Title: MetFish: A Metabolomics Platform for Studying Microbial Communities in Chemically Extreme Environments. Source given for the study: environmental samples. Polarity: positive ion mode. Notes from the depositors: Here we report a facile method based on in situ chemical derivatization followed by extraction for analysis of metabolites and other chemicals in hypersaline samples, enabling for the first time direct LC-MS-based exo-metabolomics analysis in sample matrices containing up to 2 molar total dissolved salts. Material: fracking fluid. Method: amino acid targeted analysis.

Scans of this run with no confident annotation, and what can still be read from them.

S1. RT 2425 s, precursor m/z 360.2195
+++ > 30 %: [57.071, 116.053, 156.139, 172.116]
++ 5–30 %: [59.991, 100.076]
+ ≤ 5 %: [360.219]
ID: Small ions: 100.076 C5H10NO+, 57.071 C4H9+. Tentative formulas, best first: C18H34NO4S+ (100% of fragment height). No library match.

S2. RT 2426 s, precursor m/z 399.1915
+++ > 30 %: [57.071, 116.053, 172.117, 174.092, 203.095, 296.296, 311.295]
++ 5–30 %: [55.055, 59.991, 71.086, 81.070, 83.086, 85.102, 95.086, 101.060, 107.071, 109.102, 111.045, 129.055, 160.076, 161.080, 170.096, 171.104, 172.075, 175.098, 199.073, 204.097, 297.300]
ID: Small ions: 129.055 C6H9O3+, 111.045 C6H7O2+, 109.102 C8H13+, 107.071 C4H11O3+, 101.060 C5H9O2+, 95.086 C7H11+, 85.102 C6H13+, 83.086 C6H11+, 81.070 C6H9+, 71.086 C5H11+, 57.071 C4H9+, 55.055 C4H7+. Formula: undetermined. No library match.

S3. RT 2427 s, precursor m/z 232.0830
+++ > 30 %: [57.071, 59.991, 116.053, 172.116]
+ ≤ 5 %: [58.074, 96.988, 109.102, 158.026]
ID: Tentative formulas, best first: C10H18NOS2+ (75% of fragment height). Top candidate: [M+H]+ of C10H17NOS2. Assuming C10H18NOS2+: fragment formulas: 172.116 C9H18NS+, 116.053 C5H10NS+, 59.991 CH2NS+, 57.071 C4H9+. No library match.

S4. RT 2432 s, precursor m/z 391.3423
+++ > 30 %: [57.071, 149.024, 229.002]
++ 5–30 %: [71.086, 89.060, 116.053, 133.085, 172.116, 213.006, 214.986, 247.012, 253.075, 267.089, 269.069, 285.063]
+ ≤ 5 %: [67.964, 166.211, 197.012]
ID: C22H47O5+; most likely C22H46O5 as [M+H]+. No structure assigned.

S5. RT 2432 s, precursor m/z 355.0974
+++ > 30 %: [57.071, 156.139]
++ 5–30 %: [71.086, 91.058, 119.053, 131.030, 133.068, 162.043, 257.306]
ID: Small ions: 71.086 C5H11+, 57.071 C4H9+. Formula: undetermined. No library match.

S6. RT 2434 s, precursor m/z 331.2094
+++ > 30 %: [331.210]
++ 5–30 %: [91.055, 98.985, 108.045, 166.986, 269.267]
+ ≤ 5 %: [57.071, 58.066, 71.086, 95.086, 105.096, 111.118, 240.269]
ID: Small ions: 111.118 C8H15+, 108.045 C6H6NO+, 95.086 C7H11+, 91.055 C7H7+, 71.086 C5H11+, 58.066 C3H8N+, 57.071 C4H9+. Formula: undetermined. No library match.

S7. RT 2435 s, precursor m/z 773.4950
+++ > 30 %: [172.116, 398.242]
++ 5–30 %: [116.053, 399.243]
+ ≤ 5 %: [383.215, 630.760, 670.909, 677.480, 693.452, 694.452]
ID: Tentative composition C42H66N6NaO6+. Another ion of the same compound would help confirm this. (p = 0.56)

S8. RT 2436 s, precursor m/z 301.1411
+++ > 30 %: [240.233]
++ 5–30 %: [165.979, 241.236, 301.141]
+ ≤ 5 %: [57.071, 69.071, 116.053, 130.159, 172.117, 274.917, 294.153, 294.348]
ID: Composition C16H22NaO4+; not identified further. Another ion of the same compound would help confirm this. Some main peaks are unassigned, so the spectrum may be mixed.

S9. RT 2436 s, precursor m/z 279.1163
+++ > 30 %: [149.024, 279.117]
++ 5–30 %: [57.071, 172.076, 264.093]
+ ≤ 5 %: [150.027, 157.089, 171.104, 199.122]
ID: C14H19N2O2S+; most likely C14H18N2O2S as [M+H]+. No structure assigned.

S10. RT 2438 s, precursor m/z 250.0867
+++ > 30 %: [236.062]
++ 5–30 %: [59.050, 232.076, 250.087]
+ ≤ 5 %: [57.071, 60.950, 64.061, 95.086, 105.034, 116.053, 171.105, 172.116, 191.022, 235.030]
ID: Tentative composition C16H12NO2+. This spectrum alone may not be enough to confirm it. Some main peaks are unassigned, so the spectrum may be mixed.

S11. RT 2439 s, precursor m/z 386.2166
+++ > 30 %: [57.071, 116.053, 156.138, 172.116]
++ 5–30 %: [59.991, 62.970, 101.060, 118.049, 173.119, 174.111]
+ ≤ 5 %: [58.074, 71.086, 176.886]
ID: Small ions: 101.060 C5H9O2+, 57.071 C4H9+. Formula: undetermined. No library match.

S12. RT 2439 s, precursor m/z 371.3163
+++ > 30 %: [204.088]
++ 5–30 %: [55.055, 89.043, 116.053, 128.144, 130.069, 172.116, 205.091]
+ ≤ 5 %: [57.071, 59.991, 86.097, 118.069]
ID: Small ions: 128.144 C8H18N+, 55.055 C4H7+. Formula: undetermined. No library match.

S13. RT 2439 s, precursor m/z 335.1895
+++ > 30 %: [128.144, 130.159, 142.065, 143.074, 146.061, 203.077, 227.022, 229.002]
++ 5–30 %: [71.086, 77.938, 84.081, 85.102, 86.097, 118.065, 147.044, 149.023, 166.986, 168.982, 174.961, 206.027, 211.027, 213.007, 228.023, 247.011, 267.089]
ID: Small ions: 142.065 C10H8N+, 130.159 C8H20N+, 128.144 C8H18N+, 118.065 C8H8N+, 86.097 C5H12N+, 85.102 C6H13+, 84.081 C5H10N+, 71.086 C5H11+. Formula: undetermined. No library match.

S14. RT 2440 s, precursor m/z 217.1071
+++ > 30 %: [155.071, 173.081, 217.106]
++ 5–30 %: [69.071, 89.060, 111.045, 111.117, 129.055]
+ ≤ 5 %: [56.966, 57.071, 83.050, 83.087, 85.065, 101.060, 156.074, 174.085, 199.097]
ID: Losses from the precursor: H2O to 199.097. Tentative formulas, best first: C10H17O5+ (89% of fragment height). Assuming C10H17O5+: assigned ions: 199.097 C10H15O4+, 173.081 C8H13O4+, 155.071 C8H11O3+, 129.055 C6H9O3+, 111.117 C8H15+, 111.045 C6H7O2+, 101.060 C5H9O2+, 89.060 C4H9O2+, 69.071 C5H9+. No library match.

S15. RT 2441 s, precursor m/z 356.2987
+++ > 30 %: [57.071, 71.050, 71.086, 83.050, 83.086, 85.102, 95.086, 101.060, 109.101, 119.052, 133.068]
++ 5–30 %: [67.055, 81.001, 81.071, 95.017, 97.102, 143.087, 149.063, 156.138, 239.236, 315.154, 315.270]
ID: Tentative formulas, best first: C21H42NOS+ (70% of fragment height). Top candidate: [M+H]+ of C21H41NOS. Assuming C21H42NOS+: fragment formulas: 156.138 C9H18NO+, 133.068 C6H13OS+, 119.052 C5H11OS+, 109.101 C8H13+, 97.102 C7H13+, 95.086 C7H11+, 85.102 C6H13+, 83.086 C6H11+, 83.050 C5H7O+, 81.071 C6H9+, 71.086 C5H11+, 71.050 C4H7O+, 67.055 C5H7+, 57.071 C4H9+. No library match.

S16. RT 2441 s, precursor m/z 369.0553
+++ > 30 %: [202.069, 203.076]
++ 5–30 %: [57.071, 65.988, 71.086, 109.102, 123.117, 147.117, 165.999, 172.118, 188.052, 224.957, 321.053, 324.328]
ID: C19H17N2S3+; most likely C19H16N2S3 as [M+H]+. No structure assigned. Class: Benzothiazoles. (p = 0.74).
Assigned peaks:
- m/z 57.071 C4H9+
- m/z 202.069 C12H12NS+
- m/z 321.053 C18H13N2S2+

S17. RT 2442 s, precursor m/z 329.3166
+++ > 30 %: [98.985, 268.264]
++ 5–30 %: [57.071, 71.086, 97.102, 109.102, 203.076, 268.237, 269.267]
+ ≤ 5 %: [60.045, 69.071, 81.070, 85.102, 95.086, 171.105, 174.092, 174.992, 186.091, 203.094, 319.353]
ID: [M+H]+ of C19H40N2O2; a weak lead is N,N-dimethyl-3-(tetradecanoylamino)propan-1-amine oxide, CCCCCCCCCCCCCC(=O)NCCC[N+](C)(C)[O-] or something close to it. Class: Fatty Acyls. (p = 0.53).
Assigned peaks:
- m/z 57.071 C4H9+
- m/z 69.071 C5H9+
- m/z 71.086 C5H11+
- m/z 81.070 C6H9+
- m/z 95.086 C7H11+
- m/z 97.102 C7H13+
- m/z 109.102 C8H13+
- m/z 268.264 C17H34NO+
Possible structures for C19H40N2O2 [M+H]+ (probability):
- 0.53 N,N-dimethyl-3-(tetradecanoylamino)propan-1-amine oxide, CCCCCCCCCCCCCC(=O)NCCC[N+](C)(C)[O-]
- 0.47 not listed

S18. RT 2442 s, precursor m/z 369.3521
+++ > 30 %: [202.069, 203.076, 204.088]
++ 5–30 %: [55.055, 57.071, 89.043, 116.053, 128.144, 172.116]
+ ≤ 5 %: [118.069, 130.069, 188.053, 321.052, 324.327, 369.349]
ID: Small ions: 128.144 C8H18N+, 57.071 C4H9+, 55.055 C4H7+. Formula: undetermined. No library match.

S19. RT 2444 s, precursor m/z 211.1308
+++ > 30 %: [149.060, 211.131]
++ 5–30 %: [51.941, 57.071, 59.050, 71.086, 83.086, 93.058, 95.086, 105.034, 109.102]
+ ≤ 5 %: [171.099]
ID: Small ions: 83.086 C6H11+, 71.086 C5H11+, 59.050 C3H7O+, 57.071 C4H9+. Formula: undetermined. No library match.
